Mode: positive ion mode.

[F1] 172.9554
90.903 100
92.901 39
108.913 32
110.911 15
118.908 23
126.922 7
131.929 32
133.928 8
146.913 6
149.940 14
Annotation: Likely inorganic or metal-containing ion. Estimated probability 0.80. Elutes at 427 s.

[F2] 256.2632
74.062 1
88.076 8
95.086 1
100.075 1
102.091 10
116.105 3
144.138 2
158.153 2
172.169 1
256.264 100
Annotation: [M+H]+ of C16H33NO; probably amylamine-C11:0, CCCCCCCCCCC(=O)NCCCCC or a near isomer. Estimated probability 0.73. Elutes at 470 s.
Peak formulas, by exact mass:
m/z 88.076 C4H10NO+ (loss of C12H24)
m/z 95.086 C7H11+ (loss of C9H23NO)
m/z 100.075 C5H10NO+ (loss of C11H24)
m/z 102.091 C5H12NO+ (loss of C11H22)
m/z 144.138 C8H18NO+ (loss of C8H16)
m/z 158.153 C9H20NO+ (loss of C7H14)
m/z 172.169 C10H22NO+ (loss of C6H12)
m/z 256.264 C16H34NO+ precursor

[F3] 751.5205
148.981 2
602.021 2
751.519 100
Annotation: Tentative composition C37H76NaO13+. This ion alone may not settle the call. Elutes at 455 s.

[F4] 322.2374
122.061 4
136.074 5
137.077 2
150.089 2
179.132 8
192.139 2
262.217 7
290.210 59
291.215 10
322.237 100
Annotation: [M+H]+ of C19H31NO3; a weak lead is methyl 12-(5-hydroxy-6-methyl-2-pyridinyl)dodecanoate, COC(=O)CCCCCCCCCCCc1ccc(O)c(C)n1 or something close to it. Estimated probability 0.51. Elutes at 290 s.
Peak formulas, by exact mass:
m/z 122.061 C7H8NO+
m/z 262.217 C17H28NO+ (loss of C2H4O2)
m/z 290.210 C18H28NO2+ (loss of CH4O)
m/z 322.237 C19H32NO3+ precursor
Chance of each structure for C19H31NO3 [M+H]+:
methyl 12-(5-hydroxy-6-methyl-2-pyridinyl)dodecanoate, COC(=O)CCCCCCCCCCCc1ccc(O)c(C)n1, p=27%
other, p=73%

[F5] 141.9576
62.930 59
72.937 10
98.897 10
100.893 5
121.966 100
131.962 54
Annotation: Likely inorganic or metal-containing ion. Estimated probability 0.80. Elutes at 462 s.

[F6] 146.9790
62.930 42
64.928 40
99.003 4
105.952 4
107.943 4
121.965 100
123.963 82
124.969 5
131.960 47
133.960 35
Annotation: Likely inorganic or metal-containing ion. Estimated probability 0.80. Elutes at 398 s.

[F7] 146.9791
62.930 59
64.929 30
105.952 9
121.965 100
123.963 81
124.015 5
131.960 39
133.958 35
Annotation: Likely inorganic or metal-containing ion. Estimated probability 0.80. Elutes at 366 s.

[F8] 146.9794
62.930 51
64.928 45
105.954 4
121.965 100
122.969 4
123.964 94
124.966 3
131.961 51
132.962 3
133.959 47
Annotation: Likely inorganic or metal-containing ion. Estimated probability 0.80. Elutes at 494 s.

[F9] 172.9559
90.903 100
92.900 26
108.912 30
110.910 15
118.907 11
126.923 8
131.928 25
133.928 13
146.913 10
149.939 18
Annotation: Likely inorganic or metal-containing ion. Estimated probability 0.80. Elutes at 470 s.

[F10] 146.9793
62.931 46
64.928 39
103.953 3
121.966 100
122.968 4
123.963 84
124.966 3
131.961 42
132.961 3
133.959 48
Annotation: Likely inorganic or metal-containing ion. Estimated probability 0.80. Elutes at 429 s.

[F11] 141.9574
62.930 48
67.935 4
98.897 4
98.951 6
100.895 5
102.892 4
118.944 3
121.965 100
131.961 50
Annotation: Likely inorganic or metal-containing ion. Estimated probability 0.80. Elutes at 495 s.

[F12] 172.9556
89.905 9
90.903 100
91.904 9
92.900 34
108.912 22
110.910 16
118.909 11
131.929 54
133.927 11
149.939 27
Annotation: Likely inorganic or metal-containing ion. Estimated probability 0.80. Elutes at 395 s.

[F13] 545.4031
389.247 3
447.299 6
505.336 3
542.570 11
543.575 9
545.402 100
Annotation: Tentative composition C28H58NaO8+. This ion alone may not settle the call. Elutes at 483 s.

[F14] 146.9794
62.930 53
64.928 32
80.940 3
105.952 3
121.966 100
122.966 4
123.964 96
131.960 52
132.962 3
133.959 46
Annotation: Likely inorganic or metal-containing ion. Estimated probability 0.80. Elutes at 462 s.

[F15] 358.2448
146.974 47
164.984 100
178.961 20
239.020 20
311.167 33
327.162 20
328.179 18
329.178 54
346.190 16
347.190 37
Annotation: No confident formula. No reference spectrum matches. Elutes at 480 s.

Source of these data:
Mass spectrometer: impact
Study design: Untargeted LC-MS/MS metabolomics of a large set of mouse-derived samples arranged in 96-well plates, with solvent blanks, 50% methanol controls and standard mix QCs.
Run type: blank
Method: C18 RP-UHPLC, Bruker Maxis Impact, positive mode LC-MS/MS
